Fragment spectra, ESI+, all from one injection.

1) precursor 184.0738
184.0739/100.00 precursor,86.0966/33.15 C5H12N+ loss of H3PO4,125.0002/19.25 C2H6O4P+ loss of C3H9N,60.0811/7.74 C3H10N+,139.1231/0.91,104.1073/0.77
What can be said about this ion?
Tentatively Phosphocholine, C[N+](C)(C)CCOP(=O)([O-])O (C5H15NO4P, [M]+). Confidence 0.70. Elutes at 5.5 min. Energy setting: 30.
Structure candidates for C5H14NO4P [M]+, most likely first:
- Phosphocholine, C[N+](C)(C)CCOP(=O)([O-])O: 70%
- not listed: 30%

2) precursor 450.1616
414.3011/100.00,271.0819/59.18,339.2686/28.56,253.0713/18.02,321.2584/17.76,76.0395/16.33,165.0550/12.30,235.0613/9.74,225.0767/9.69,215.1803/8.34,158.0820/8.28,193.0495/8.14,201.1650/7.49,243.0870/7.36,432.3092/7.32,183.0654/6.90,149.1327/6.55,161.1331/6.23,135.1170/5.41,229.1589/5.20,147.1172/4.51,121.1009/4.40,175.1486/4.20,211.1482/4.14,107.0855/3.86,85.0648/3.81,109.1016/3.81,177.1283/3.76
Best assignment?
By mass alone: 161.1331 C12H17+, 158.0820 C7H12NO3+, 149.1327 C11H17+, 135.1170 C10H15+, 76.0395 C2H6NO2+. Formula: undetermined. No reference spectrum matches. The spectrum may be mixed. Elutes at 6.1 min. Energy setting: 30.

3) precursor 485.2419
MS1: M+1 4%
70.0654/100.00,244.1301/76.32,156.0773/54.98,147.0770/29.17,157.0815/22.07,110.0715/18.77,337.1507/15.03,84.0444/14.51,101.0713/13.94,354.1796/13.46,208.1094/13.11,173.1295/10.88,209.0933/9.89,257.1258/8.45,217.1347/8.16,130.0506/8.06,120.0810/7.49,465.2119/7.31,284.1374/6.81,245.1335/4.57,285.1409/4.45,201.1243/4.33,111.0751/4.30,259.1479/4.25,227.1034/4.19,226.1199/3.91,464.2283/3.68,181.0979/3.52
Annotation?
By mass alone: 173.1295 C8H17N2O2+, 156.0773 C6H10N3O2+, 147.0770 C5H11N2O3+, 130.0506 C5H8NO3+, 120.0810 C8H10N+, 110.0715 C5H8N3+, 101.0713 C4H9N2O+, 84.0444 C4H6NO+, 70.0654 C4H8N+. Possible markers: 110.0715 (histidine immonium), 70.0654 (proline immonium). Formula: undetermined. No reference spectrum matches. Elutes at 9.2 min. Energy setting: 30.

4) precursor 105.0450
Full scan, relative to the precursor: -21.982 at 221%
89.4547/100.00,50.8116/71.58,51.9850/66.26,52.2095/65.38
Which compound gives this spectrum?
Tentative composition C6H5N2+. May be an in-source fragment. Some main peaks are unassigned, so the spectrum may be mixed. Elutes at 13.5 min. Energy setting: 30.

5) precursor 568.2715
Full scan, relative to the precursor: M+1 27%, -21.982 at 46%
568.2717/100.00 precursor,511.2500/9.67 C20H36N6NaO8+ loss of C2H3NO,524.2444/5.90 C20H35N7NaO8+ loss of C2H4O,408.2219/3.90,467.2226/3.46 C18H32N6NaO7+,550.2631/3.36,311.1334/3.33 C11H20N4NaO5+,196.8277/2.64,72.0809/2.14 C4H10N+,493.2444/1.51,465.2448/0.92 C19H34N6NaO6+,364.1954/0.87,412.1834/0.85 C17H26N5O7+,142.0619/0.80 C5H8N3O2+,506.2350/0.72 C20H33N7NaO7+ loss of C2H6O2,270.1458/0.72 C12H20N3O4+,390.1396/0.69 C15H21N5NaO6+,368.1544/0.69,171.0765/0.68 C7H11N2O3+,304.1888/0.66,254.1115/0.65 C9H17N3NaO4+,337.1482/0.52,142.0734/0.51
Best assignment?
Tentative composition C22H39N7NaO9+. Confidence 0.57. Elutes at 8.3 min. Energy setting: 30.

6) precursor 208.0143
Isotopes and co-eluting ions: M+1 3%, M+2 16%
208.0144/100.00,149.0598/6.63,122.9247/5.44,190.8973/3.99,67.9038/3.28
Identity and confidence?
Reads as inorganic or metal-containing ion. Confidence 0.65. Elutes at 7.1 min. Energy setting: 30.

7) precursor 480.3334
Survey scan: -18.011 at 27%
444.3119/100.00 C27H42NO4+ loss of 2 H2O,339.2947/72.80,106.0502/47.51 C3H8NO3+,321.2590/20.24 C24H33+,62.0604/17.71 C2H8NO+,104.1074/12.81 C5H14NO+,215.1799/10.17 C16H23+,60.0449/9.97 C2H6NO+,462.3281/9.08,95.0855/7.48 C7H11+,308.2954/7.26 C20H38NO+,211.1488/7.11 C16H19+,229.1590/6.73 C16H21O+,135.1165/5.97 C10H15+,126.0223/5.90,121.1013/5.79 C9H13+,184.0739/5.71,201.1639/5.31 C15H21+,147.1169/5.25 C11H15+,81.0700/5.23 C6H9+,83.0856/5.21 C6H11+,155.0107/5.12,161.1325/5.08 C12H17+,229.1956/4.66 C17H25+,107.0856/4.39 C8H11+,175.1484/4.17 C13H19+,69.0699/4.07 C5H9+,225.1626/3.95
Identity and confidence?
Tentative composition C27H46NO6+. This ion alone may not settle the call. Confidence 0.85. Elutes at 5.8 min. Energy setting: 30.

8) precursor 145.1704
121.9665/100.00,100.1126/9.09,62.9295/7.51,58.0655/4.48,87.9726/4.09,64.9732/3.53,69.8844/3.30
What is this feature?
Tentative composition C8H21N2+. Some main peaks are unassigned, so the spectrum may be mixed. The spectrum may be mixed. Elutes at 13.5 min. Energy setting: 30.

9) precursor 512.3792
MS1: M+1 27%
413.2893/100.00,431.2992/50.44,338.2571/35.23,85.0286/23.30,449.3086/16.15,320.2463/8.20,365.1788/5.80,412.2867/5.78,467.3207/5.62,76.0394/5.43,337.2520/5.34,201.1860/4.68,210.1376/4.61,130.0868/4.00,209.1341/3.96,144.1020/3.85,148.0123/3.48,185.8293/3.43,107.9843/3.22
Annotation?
Tentative composition C28H51N2O6+. The selected precursor is its M+1 isotope peak. Elutes at 7.0 min. Energy setting: 30.

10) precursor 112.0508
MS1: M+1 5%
112.0508/100.00 precursor,95.0243/11.79 C4H3N2O+ loss of NH3,69.0449/4.44 C3H5N2+ loss of HNCO,94.0401/1.70 C4H4N3+ loss of H2O
Identity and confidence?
Likely Cytosine, N=c1ccnc(O)[nH]1 (C4H5N3O, [M+H]+). Likely class: Diazines. Confidence 0.75. Elutes at 6.1 min. Energy setting: 30.
Structure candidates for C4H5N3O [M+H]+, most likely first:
- Cytosine, N=c1ccnc(O)[nH]1: 75%
- not listed: 25%

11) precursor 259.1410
259.1410/100.00 precursor,144.0772/48.07 C5H10N3O2+,70.0654/38.94 C4H8N+,116.0711/23.06 C5H10NO2+,196.1086/19.71 C9H14N3O2+ loss of CH5NO2,84.0446/10.36 C4H6NO+,242.1141/8.76 C10H16N3O4+ loss of NH3,214.1195/7.16 C9H16N3O3+ loss of CH3NO,241.1289/4.86,74.0602/4.22 C3H8NO+,130.0502/4.05 C5H8NO3+,241.0825/2.78,213.1223/2.48,195.0768/1.62,84.0811/1.38,148.0612/1.22
Annotation?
Tentatively NC(CCCN=C1NC(=O)C(CCO)N1)C(=O)O (C10H18N4O4, [M+H]+). Confidence 0.52. The spectrum may be mixed. Elutes at 9.4 min. Energy setting: 30.
Structure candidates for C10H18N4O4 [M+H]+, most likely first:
- NC(CCCN=C1NC(=O)C(CCO)N1)C(=O)O: 52%
- CC1(CO)NC(=NCCCC(N)C(=O)O)NC1=O: 11%
- not listed: 37%

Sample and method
Organism: Homo sapiens
MS platform: Thermo Q Exactive Plus Orbitrap
Method: HILIC, positive mode
Material: jejunum lumen supernatant
Time: time point 10
Sample: factor: Time point 10
Project: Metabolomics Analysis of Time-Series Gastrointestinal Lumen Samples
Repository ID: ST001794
